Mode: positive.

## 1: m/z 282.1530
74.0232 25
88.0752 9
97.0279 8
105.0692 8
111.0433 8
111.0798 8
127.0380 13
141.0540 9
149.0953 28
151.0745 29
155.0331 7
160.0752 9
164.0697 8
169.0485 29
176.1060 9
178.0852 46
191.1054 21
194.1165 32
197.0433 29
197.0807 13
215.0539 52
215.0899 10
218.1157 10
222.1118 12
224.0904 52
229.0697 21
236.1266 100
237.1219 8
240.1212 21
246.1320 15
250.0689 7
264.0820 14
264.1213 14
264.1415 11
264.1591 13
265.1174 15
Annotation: Tentative composition C11H24NO7+. This spectrum alone may not be enough to confirm it. Elutes at 1.7 min.

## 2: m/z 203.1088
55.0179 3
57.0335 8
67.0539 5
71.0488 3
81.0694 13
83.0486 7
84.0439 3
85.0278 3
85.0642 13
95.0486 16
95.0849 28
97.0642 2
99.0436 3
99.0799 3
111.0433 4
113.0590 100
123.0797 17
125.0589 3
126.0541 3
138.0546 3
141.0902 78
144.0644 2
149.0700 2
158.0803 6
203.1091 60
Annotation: C10H19O2S+; most likely C10H19O2S as [M]+. No structure assigned. Elutes at 1.7 min.
Annotated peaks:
- 57.0335 C3H5O+
- 67.0539 C5H7+
- 81.0694 C6H9+
- 83.0486 C5H7O+
- 85.0642 C5H9O+
- 95.0486 C6H7O+
- 95.0849 C7H11+
- 113.0590 C6H9O2+ (loss of C4H10S)
- 123.0797 C8H11O+ (loss of C2H8OS)
- 141.0902 C8H13O2+ (loss of C2H6S)
- 203.1091 precursor

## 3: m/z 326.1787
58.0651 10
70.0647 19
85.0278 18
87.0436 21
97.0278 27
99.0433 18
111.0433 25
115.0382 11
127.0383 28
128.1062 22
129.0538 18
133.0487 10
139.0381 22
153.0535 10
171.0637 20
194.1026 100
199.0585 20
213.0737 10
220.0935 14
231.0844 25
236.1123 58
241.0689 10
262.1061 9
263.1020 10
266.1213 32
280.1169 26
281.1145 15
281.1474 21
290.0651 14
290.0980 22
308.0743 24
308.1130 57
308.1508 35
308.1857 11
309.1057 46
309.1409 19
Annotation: Low-mass fragments fit 153.0535 C8H9O3+, 139.0381 C7H7O3+, 133.0487 C5H9O4+, 129.0538 C6H9O3+, 128.1062 C7H14NO+, 127.0383 C6H7O3+, 115.0382 C5H7O3+, 111.0433 C6H7O2+, 99.0433 C5H7O2+, 97.0278 C5H5O2+, 87.0436 C4H7O2+, 85.0278 C4H5O2+, 70.0647 C4H8N+, 58.0651 C3H8N+. Commonly read as 70.0647 (proline immonium), though other structures fit. Elutes at 1.7 min.

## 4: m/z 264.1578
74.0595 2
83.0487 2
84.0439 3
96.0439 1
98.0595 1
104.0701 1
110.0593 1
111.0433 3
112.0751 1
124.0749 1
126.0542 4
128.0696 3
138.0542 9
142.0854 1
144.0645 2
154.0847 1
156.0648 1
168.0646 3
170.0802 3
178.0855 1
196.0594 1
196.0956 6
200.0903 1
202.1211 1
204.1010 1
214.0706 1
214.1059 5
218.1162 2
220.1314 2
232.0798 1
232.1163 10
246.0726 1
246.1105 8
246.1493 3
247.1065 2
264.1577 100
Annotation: Tentative composition C15H22NO3+. This scan alone may not settle the call. Elutes at 1.7 min.
Annotated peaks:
- 74.0595 C3H8NO+
- 83.0487 C5H7O+
- 84.0439 C4H6NO+
- 96.0439 C5H6NO+
- 98.0595 C5H8NO+
- 104.0701 C4H10NO2+
- 110.0593 C6H8NO+
- 111.0433 C6H7O2+
- 112.0751 C6H10NO+
- 124.0749 C7H10NO+
- 126.0542 C6H8NO2+
- 128.0696 C6H10NO2+
- 138.0542 C7H8NO2+
- 142.0854 C7H12NO2+
- 144.0645 C6H10NO3+
- 154.0847 C8H12NO2+
- 156.0648 C7H10NO3+
- 168.0646 C8H10NO3+ (loss of C7H12)
- 170.0802 C8H12NO3+ (loss of C7H10)
- 178.0855 C10H12NO2+ (loss of C5H10O)
- 196.0956 C10H14NO3+ (loss of C5H8)
- 202.1211 C13H16NO+ (loss of C2H6O2)
- 204.1010 C12H14NO2+ (loss of C3H8O)
- 218.1162 C13H16NO2+ (loss of C2H6O)
- 220.1314 C13H18NO2+ (loss of C2H4O)
- 264.1577 precursor

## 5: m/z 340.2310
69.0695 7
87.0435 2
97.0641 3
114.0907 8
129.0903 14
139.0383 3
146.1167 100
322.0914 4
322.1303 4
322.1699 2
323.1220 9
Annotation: Tentative formulas, best first: C15H34NO7+, score 0.43. Low-mass fragments fit 146.1167 C7H16NO2+, 129.0903 C7H13O2+, 114.0907 C6H12NO+, 69.0695 C5H9+. Elutes at 1.7 min.

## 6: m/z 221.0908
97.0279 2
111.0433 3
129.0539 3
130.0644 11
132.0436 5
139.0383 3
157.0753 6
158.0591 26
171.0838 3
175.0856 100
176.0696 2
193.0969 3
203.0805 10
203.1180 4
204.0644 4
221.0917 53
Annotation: [M+H]+ of C11H12N2O3; best candidate, uncertain: Oxindolylalanine, NC(CC1C(=O)Nc2ccccc21)C(=O)O. Elutes at 1.8 min.
Annotated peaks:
- 130.0644 C9H8N+ (loss of C2H5NO3)
- 132.0436 C8H6NO+ (loss of C3H7NO2)
- 157.0753 C10H9N2+ (loss of CH2O2 + H2O)
- 158.0591 C10H8NO+ (loss of CH5NO2)
- 175.0856 C10H11N2O+ (loss of CH2O2)
- 203.0805 C11H11N2O2+ (loss of H2O)
- 204.0644 C11H10NO3+ (loss of NH3)
- 221.0917 precursor
Structure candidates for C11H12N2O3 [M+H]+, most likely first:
- Oxindolylalanine, NC(CC1C(=O)Nc2ccccc21)C(=O)O 63%
- O=C(O)C1CC2c3ccccc3NOC2N1 4%
- 2-(3-amino-2-oxo-3,4-dihydro-1H-quinolin-4-yl)acetic acid, NC1C(=O)Nc2ccccc2C1CC(=O)O 4%
- O=C(O)C1CC2(O)c3ccccc3NC2N1 3%
- not listed 26%

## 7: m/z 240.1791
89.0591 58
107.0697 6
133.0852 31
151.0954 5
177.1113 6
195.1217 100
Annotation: Likely 3,6,9,12-Tetraoxatetradecan-1-ol, CCOCCOCCOCCOCCO (C10H22O5, [M+NH4]+). Class: Organooxygen compounds. Elutes at 1.8 min.
Annotated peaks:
- 89.0591 C4H9O2+
- 107.0697 C4H11O3+ (piece *OCCOCCO)
- 151.0954 C6H15O4+ (piece *OCCOCCOCCO)
- 177.1113 C8H17O4+ (loss of C2H9NO)
- 195.1217 C8H19O5+ (loss of C2H7N)
Structure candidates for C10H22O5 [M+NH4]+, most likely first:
- 3,6,9,12-Tetraoxatetradecan-1-ol, CCOCCOCCOCCOCCO 73%
- not listed 27%

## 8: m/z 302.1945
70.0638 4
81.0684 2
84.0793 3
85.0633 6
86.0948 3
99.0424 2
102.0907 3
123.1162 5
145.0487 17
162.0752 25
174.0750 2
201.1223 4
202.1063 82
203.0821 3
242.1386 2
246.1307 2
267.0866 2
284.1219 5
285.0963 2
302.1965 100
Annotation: Tentative formulas, best first: C15H28NO5+, score 0.45. Low-mass fragments fit 162.0752 C6H12NO4+, 145.0487 C6H9O4+, 123.1162 C9H15+. Elutes at 1.8 min.

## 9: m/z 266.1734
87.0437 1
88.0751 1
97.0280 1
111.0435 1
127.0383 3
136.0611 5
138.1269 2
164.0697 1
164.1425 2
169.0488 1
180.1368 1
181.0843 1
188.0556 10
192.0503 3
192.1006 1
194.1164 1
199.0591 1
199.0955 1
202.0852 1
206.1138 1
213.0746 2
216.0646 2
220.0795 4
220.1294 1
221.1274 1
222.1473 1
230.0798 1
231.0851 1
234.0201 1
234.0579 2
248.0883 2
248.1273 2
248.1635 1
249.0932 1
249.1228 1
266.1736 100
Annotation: Tentative composition C15H24NO3+. This scan alone may not settle the call. Elutes at 1.8 min.

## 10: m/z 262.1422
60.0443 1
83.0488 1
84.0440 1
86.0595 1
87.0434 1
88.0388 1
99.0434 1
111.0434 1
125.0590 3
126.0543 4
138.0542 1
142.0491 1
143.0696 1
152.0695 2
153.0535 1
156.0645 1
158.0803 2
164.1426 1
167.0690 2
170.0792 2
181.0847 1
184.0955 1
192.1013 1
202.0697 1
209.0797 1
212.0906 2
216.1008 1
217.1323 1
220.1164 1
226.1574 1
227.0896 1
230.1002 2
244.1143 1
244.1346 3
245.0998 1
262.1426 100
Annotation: C15H20NO3+; most likely C15H19NO3 as [M+H]+. No structure assigned. Elutes at 1.8 min.
Annotated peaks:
- 60.0443 C2H6NO+
- 83.0488 C5H7O+
- 84.0440 C4H6NO+
- 86.0595 C4H8NO+
- 87.0434 C4H7O2+
- 88.0388 C3H6NO2+
- 99.0434 C5H7O2+
- 111.0434 C6H7O2+
- 125.0590 C7H9O2+
- 126.0543 C6H8NO2+
- 138.0542 C7H8NO2+
- 142.0491 C6H8NO3+
- 143.0696 C7H11O3+
- 152.0695 C8H10NO2+
- 153.0535 C8H9O3+
- 156.0645 C7H10NO3+
- 158.0803 C7H12NO3+
- 164.1426 C11H18N+ (loss of C4H2O3)
- 167.0690 C9H11O3+ (loss of C6H9N)
- 170.0792 C8H12NO3+ (loss of C7H8)
- 181.0847 C10H13O3+ (loss of C5H7N)
- 184.0955 C9H14NO3+ (loss of C6H6)
- 192.1013 C11H14NO2+ (loss of C4H6O)
- 216.1008 C13H14NO2+ (loss of C2H6O)
- 262.1426 precursor

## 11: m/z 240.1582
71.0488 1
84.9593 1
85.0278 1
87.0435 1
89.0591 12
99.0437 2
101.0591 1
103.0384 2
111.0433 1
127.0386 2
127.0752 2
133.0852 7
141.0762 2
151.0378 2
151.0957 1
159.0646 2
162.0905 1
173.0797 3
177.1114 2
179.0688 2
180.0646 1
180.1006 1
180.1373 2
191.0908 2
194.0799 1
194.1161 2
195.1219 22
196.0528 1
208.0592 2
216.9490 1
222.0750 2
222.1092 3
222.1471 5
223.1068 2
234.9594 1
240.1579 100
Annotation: Tentative composition C13H22NO3+. This scan alone may not settle the call. Elutes at 1.8 min.

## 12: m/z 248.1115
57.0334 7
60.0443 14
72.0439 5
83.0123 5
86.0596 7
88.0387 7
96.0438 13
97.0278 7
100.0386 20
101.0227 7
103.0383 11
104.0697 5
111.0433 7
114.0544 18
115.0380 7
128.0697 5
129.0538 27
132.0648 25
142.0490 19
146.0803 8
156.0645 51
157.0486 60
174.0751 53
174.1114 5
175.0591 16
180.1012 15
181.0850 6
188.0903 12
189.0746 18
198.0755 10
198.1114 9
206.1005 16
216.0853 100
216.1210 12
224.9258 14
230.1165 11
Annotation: Tentative composition C10H18NO6+. Elutes at 1.9 min.
Annotated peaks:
- 57.0334 C3H5O+
- 60.0443 C2H6NO+
- 72.0439 C3H6NO+
- 83.0123 C4H3O2+
- 86.0596 C4H8NO+
- 88.0387 C3H6NO2+
- 96.0438 C5H6NO+
- 97.0278 C5H5O2+
- 100.0386 C4H6NO2+
- 101.0227 C4H5O3+
- 103.0383 C4H7O3+
- 104.0697 C4H10NO2+
- 111.0433 C6H7O2+
- 114.0544 C5H8NO2+
- 115.0380 C5H7O3+
- 128.0697 C6H10NO2+
- 129.0538 C6H9O3+
- 132.0648 C5H10NO3+
- 142.0490 C6H8NO3+
- 146.0803 C6H12NO3+
- 156.0645 C7H10NO3+ (loss of C3H8O3)
- 157.0486 C7H9O4+ (loss of C3H9NO2)
- 174.0751 C7H12NO4+ (loss of C3H6O2)
- 174.1114 C8H16NO3+ (loss of C2H2O3)
- 175.0591 C7H11O5+ (loss of C3H7NO)
- 188.0903 C8H14NO4+ (loss of C2H4O2)
- 189.0746 C8H13O5+ (loss of C2H5NO)
- 198.0755 C9H12NO4+ (loss of CH6O2)
- 206.1005 C8H16NO5+ (loss of C2H2O)
- 216.0853 C9H14NO5+ (loss of CH4O)

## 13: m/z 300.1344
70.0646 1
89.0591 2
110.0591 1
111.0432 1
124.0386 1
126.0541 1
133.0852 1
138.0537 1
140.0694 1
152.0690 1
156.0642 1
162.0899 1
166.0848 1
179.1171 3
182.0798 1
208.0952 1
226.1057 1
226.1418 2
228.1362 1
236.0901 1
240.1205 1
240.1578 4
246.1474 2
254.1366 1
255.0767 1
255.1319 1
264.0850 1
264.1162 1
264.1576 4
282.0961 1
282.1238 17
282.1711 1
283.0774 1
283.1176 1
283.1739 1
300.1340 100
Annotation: Tentative composition C15H23ClNO3+. This scan alone may not settle the call. Elutes at 1.9 min.
Annotated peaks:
- 70.0646 C4H8N+
- 110.0591 C6H8NO+
- 124.0386 C6H6NO2+
- 126.0541 C6H8NO2+
- 138.0537 C7H8NO2+
- 156.0642 C7H10NO3+
- 162.0899 C10H12NO+
- 166.0848 C9H12NO2+
- 182.0798 C9H12NO3+
- 226.1418 C12H20NO3+ (loss of C3H3Cl)
- 228.1362 C15H18NO+ (loss of H5ClO2)
- 240.1578 C13H22NO3+ (loss of C2HCl)
- 246.1474 C15H20NO2+ (loss of H3ClO)
- 255.0767 C13H16ClO3+ (loss of C2H7N)
- 264.1576 C15H22NO3+ (loss of HCl)
- 282.1238 C15H21ClNO2+ (loss of H2O)
- 300.1340 precursor

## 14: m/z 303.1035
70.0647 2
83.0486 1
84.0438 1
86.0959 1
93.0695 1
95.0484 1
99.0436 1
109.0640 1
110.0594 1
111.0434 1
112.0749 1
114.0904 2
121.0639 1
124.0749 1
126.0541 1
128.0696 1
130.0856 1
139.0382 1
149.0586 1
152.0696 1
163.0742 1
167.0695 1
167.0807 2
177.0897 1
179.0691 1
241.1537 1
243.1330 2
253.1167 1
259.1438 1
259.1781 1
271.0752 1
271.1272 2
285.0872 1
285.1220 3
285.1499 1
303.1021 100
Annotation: Low-mass fragments fit 167.0695 C9H11O3+, 152.0696 C8H10NO2+, 139.0382 C7H7O3+, 128.0696 C6H10NO2+, 121.0639 C8H9O+, 114.0904 C6H12NO+, 111.0434 C6H7O2+, 109.0640 C7H9O+, 99.0436 C5H7O2+, 95.0484 C6H7O+, 93.0695 C7H9+, 86.0959 C5H12N+, 84.0438 C4H6NO+, 83.0486 C5H7O+, 70.0647 C4H8N+. Commonly read as 86.0959 (leucine or isoleucine immonium), 84.0438 (glutamate or glutamine fragment), 70.0647 (proline immonium), though other structures fit. Elutes at 1.9 min.

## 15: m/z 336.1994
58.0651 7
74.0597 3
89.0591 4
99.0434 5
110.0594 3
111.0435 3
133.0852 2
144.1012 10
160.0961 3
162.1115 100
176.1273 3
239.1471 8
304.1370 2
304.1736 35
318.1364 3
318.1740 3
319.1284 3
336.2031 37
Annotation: C15H30NO7+; most likely C15H29NO7 as [M+H]+. No structure assigned. Elutes at 1.9 min.
Annotated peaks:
- 58.0651 C3H8N+
- 99.0434 C5H7O2+
- 144.1012 C7H14NO2+
- 162.1115 C7H16NO3+
- 239.1471 C10H23O6+ (loss of C5H7NO)
- 304.1736 C14H26NO6+ (loss of CH4O)
- 336.2031 precursor

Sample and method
Listed for the study as a whole: environmental samples, Synechococcus
MS platform: Q Exactive Plus
Preparation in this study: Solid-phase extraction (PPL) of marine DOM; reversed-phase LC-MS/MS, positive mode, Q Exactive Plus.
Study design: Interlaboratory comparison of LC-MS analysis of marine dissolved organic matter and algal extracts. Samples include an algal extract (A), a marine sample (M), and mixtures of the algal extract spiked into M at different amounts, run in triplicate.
Material: marine dissolved organic matter
Method: positive mode MS2, Q Exactive Plus
Data set: DOM Inter-Laboratory-LCMS-2021-Lab030
Keywords: DOM, Interlab study
